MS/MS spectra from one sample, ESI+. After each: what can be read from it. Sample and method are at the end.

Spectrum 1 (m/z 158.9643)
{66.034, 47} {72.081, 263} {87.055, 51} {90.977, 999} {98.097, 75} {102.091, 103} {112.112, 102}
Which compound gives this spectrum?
Likely inorganic or metal-containing ion. This scan alone may not settle the call. Retention 409 s.

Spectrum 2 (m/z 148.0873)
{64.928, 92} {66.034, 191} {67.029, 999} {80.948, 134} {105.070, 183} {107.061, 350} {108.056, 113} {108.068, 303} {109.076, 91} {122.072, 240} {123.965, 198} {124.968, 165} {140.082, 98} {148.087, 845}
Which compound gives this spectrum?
Ranked ion formulas (unconfirmed): C8H10N3+ (64% of fragment height). Under C8H10N3+: peaks explained: 122.072 C6H8N3+, 109.076 C6H9N2+, 108.056 C5H6N3+, 107.061 C6H7N2+, 67.029 C3H3N2+, 66.034 C4H4N+. Retention 410 s.

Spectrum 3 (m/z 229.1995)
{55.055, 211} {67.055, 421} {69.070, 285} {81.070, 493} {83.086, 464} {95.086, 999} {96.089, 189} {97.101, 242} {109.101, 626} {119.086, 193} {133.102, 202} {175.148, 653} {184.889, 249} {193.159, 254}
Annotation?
C13H26NO2+; most likely C13H25NO2 as [M+H]+. No structure assigned. The selected precursor is its M+1 isotope peak. Retention 413 s.

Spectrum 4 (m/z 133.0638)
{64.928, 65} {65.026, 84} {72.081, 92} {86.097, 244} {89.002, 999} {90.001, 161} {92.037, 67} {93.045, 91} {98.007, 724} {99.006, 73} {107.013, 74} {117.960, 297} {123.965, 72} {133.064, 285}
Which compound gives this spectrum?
Small ions: 93.045 C5H5N2+, 86.097 C5H12N+, 72.081 C4H10N+. Often a marker: 86.097 (leucine or isoleucine immonium); isomers are possible. Retention 413 s.

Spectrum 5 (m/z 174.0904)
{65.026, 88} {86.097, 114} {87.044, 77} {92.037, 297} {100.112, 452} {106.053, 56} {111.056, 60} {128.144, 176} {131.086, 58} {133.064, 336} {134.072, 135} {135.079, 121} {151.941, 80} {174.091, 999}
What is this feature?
Small ions: 134.072 C7H8N3+, 131.086 C10H11+, 100.112 C6H14N+, 86.097 C5H12N+. Often a marker: 86.097 (leucine or isoleucine immonium); isomers are possible. Retention 414 s.

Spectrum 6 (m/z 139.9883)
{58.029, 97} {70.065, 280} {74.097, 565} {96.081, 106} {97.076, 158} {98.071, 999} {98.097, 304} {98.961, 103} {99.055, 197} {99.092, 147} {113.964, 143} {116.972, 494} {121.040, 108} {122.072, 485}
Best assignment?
Unknown. Retention 415 s.

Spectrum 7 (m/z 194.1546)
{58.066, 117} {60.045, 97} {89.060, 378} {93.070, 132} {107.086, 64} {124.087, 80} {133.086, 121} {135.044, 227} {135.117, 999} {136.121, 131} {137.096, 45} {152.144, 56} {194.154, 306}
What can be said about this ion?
C12H20NO+; most likely C12H19NO as [M+H]+. No structure assigned. This scan alone may not settle the call. Retention 415 s.
Peaks: 194.154: C12H20NO+ (precursor); 152.144: C10H18N+ loss of C2H2O; 137.096: C9H13O+ loss of C3H7N; 135.117: C10H15+ loss of C2H5NO; 107.086: C8H11+ loss of C4H9NO; 93.070: C7H9+; 60.045: C2H6NO+; 58.066: C3H8N+

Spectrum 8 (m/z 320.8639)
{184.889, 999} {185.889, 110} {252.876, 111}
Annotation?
Likely inorganic or metal-containing ion. Retention 416 s.

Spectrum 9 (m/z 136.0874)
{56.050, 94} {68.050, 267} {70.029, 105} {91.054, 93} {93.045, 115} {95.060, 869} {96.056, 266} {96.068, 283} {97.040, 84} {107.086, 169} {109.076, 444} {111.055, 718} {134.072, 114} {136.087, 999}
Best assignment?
Tentative composition C7H10N3+. Retention 417 s.
Peaks: 136.087: C7H10N3+ (precursor); 109.076: C6H9N2+ loss of HCN; 96.056: C4H6N3+ loss of C3H4; 95.060: C5H7N2+ loss of C2H3N; 93.045: C5H5N2+ loss of C2H5N; 68.050: C4H6N+ loss of C3H4N2; 56.050: C3H6N+ loss of C4H4N2

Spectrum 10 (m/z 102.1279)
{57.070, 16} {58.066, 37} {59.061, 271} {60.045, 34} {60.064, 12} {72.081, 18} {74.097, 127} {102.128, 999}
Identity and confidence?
The ion is C6H16N+. Retention 418 s.

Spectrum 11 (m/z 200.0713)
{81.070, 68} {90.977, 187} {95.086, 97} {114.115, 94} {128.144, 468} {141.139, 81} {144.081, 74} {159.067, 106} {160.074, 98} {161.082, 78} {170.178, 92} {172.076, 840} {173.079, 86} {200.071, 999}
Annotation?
Neutral losses: CO to 172.076. Small ions: 159.067 C8H7N4+, 144.081 C10H10N+. Retention 418 s.

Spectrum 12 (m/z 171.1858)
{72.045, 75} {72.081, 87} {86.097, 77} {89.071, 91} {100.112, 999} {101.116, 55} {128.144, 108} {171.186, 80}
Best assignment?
C10H23N2+; most likely C10H22N2 as [M+H]+. No structure assigned. Retention 418 s.
Peaks: 171.186: C10H23N2+ (precursor); 128.144: C8H18N+ loss of C2H5N; 100.112: C6H14N+ loss of C4H9N; 86.097: C5H12N+ loss of C5H11N; 72.081: C4H10N+ loss of C6H13N

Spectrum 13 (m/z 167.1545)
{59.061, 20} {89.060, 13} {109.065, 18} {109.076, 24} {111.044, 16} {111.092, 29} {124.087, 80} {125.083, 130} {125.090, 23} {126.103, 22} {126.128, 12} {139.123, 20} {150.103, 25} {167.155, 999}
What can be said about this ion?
Tentative composition C10H19N2+. The call may need more than this one scan. Retention 419 s.

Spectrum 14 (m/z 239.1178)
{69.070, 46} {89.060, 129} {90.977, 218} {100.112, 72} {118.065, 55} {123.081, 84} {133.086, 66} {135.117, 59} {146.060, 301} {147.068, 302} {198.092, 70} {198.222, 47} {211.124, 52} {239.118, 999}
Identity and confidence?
C15H15N2O+; most likely C15H14N2O as [M+H]+. No structure assigned. This scan alone may not settle the call. Retention 419 s.
Chance of each structure for C15H14N2O [M+H]+: 1-methyl-3-(pyridin-4-ylmethyl)-3H-indol-2-one, CN1C(=O)C(Cc2ccncc2)c2ccccc21: 8%; 1-methyl-3-(pyridin-3-ylmethyl)-3H-indol-2-one, CN1C(=O)C(Cc2cccnc2)c2ccccc21: 3%; none of these: 89%
Peaks: 239.118: C15H15N2O+ (precursor); 211.124: C14H15N2+ loss of CO; 198.092: C13H12NO+ loss of C2H3N; 147.068: C9H9NO+•; 146.060: C9H8NO+ loss of C6H7N; 118.065: C8H8N+; 69.070: C5H9+

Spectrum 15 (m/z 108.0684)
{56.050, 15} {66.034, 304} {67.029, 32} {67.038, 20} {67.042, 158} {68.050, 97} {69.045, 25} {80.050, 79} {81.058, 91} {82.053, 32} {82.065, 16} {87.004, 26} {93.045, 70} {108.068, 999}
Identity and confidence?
Neutral losses: HCN to 81.058. Small ions: 93.045 C5H5N2+, 80.050 C5H6N+, 69.045 C3H5N2+, 68.050 C4H6N+, 67.029 C3H3N2+, 66.034 C4H4N+. Retention 420 s.

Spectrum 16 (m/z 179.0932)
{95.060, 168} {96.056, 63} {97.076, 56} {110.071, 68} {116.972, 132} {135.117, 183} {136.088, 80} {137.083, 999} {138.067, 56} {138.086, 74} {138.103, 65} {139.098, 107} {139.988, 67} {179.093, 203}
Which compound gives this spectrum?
C8H11N4O+; most likely C8H10N4O as [M+H]+. No structure assigned. Retention 421 s.
Peaks: 179.093: C8H11N4O+ (precursor); 138.067: C6H8N3O+ loss of C2H3N; 137.083: C6H9N4+ loss of C2H2O; 136.088: C7H10N3+ loss of HNCO; 110.071: C5H8N3+ loss of C3H3NO; 97.076: C5H9N2+ loss of C3H2N2O; 96.056: C4H6N3+ loss of C4H5NO; 95.060: C5H7N2+ loss of C3H4N2O

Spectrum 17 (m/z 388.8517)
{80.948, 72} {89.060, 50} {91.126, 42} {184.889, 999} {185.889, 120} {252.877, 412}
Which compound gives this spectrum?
Likely inorganic or metal-containing ion. Retention 424 s.

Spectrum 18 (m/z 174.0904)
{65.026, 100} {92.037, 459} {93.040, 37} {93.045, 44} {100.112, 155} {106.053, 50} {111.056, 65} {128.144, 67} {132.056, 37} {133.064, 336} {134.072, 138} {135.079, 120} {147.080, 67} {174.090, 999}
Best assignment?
Neutral losses: HCN to 147.080. Small ions: 134.072 C7H8N3+, 132.056 C7H6N3+, 100.112 C6H14N+. Retention 425 s.

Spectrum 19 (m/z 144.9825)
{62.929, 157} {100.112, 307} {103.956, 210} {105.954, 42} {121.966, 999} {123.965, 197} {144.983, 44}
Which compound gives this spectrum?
Likely inorganic or metal-containing ion. Retention 425 s.

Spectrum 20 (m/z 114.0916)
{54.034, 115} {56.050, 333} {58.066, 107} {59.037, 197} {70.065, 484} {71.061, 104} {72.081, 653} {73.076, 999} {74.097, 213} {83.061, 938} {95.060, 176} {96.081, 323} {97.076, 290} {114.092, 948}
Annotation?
C6H12NO+; most likely C6H11NO as [M+H]+. No structure assigned. Retention 425 s.
Peaks: 114.092: C6H12NO+ (precursor); 96.081: C6H10N+ loss of H2O; 72.081: C4H10N+ loss of C2H2O; 70.065: C4H8N+ loss of C2H4O; 58.066: C3H8N+ loss of C3H4O; 56.050: C3H6N+ loss of C3H6O; 54.034: C3H4N+ loss of C3H8O

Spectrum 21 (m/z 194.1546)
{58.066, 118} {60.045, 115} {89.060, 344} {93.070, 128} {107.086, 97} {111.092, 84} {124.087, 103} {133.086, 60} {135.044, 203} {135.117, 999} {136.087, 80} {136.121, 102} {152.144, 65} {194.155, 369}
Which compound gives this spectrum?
C12H20NO+; most likely C12H19NO as [M+H]+. No structure assigned. This scan alone may not settle the call. Retention 426 s.
Peaks: 194.155: C12H20NO+ (precursor); 152.144: C10H18N+ loss of C2H2O; 135.117: C10H15+ loss of C2H5NO; 107.086: C8H11+ loss of C4H9NO; 93.070: C7H9+; 60.045: C2H6NO+; 58.066: C3H8N+

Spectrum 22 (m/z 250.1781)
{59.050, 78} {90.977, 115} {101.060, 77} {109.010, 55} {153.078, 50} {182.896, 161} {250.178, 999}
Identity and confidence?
The ion is C13H25NNaO2+. This ion alone may not settle the call. Retention 426 s.

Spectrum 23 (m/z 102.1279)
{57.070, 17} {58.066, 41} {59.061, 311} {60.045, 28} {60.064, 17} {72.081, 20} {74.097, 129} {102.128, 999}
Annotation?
The ion is C6H16N+. Retention 428 s.

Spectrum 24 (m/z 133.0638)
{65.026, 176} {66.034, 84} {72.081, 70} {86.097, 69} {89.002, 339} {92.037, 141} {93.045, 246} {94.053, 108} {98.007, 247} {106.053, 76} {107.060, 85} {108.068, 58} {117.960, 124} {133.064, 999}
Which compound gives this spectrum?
Neutral losses: HCN to 106.053. Small ions: 93.045 C5H5N2+, 86.097 C5H12N+, 72.081 C4H10N+, 66.034 C4H4N+. Often a marker: 86.097 (leucine or isoleucine immonium); isomers are possible. Retention 428 s.

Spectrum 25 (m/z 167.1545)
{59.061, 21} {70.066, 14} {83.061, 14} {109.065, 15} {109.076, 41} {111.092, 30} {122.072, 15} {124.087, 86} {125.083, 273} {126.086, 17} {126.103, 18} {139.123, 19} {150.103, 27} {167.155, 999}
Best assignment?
Tentative composition C10H19N2+. The call may need more than this one scan. Retention 429 s.

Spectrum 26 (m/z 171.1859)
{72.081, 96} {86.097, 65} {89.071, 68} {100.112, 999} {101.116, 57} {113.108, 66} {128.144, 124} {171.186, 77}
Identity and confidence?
C10H23N2+; most likely C10H22N2 as [M+H]+. No structure assigned. Retention 429 s.
Peaks: 171.186: C10H23N2+ (precursor); 128.144: C8H18N+ loss of C2H5N; 113.108: C6H13N2+ loss of C4H10; 100.112: C6H14N+ loss of C4H9N; 86.097: C5H12N+ loss of C5H11N; 72.081: C4H10N+ loss of C6H13N

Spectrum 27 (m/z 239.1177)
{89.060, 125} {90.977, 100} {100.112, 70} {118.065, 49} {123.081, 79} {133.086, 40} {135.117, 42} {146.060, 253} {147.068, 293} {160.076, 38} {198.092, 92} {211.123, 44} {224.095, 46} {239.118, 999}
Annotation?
The ion is C15H15N2O+. This scan alone may not settle the call. Retention 430 s.
Peaks: 239.118: C15H15N2O+ (precursor); 224.095: C14H12N2O+•; 211.123: C14H15N2+ loss of CO; 198.092: C13H12NO+ loss of C2H3N; 160.076: C10H10NO+ loss of C5H5N; 147.068: C9H9NO+•; 146.060: C9H8NO+ loss of C6H7N; 118.065: C8H8N+

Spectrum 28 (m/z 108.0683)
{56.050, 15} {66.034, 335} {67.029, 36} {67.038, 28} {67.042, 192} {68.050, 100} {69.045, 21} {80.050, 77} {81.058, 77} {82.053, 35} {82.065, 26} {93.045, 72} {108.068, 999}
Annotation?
Neutral losses: HCN to 81.058. Small ions: 93.045 C5H5N2+, 80.050 C5H6N+, 69.045 C3H5N2+, 68.050 C4H6N+, 67.029 C3H3N2+, 66.034 C4H4N+. Retention 430 s.

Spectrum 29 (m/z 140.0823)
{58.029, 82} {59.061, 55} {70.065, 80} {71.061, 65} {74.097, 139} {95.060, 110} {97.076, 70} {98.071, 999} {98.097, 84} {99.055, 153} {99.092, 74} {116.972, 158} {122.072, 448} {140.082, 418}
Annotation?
C6H10N3O+; most likely C6H9N3O as [M+H]+. No structure assigned. Retention 430 s.
Peaks: 140.082: C6H10N3O+ (precursor); 122.072: C6H8N3+ loss of H2O; 99.055: C4H7N2O+ loss of C2H3N; 98.071: C4H8N3+ loss of C2H2O; 97.076: C5H9N2+ loss of HNCO; 95.060: C5H7N2+ loss of CH3NO; 71.061: C3H7N2+ loss of C3H3NO; 70.065: C4H8N+ loss of C2H2N2O; 59.061: C2H7N2+ loss of C4H3NO; 58.029: C2H4NO+ loss of C4H6N2

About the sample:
Source: Mus musculus
Instrument: Q Exactive
Preparation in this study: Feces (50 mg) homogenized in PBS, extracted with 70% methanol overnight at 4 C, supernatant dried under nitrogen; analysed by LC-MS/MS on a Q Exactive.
Sample: material: feces
Title: Mono-Colonized GF Reporter Mice
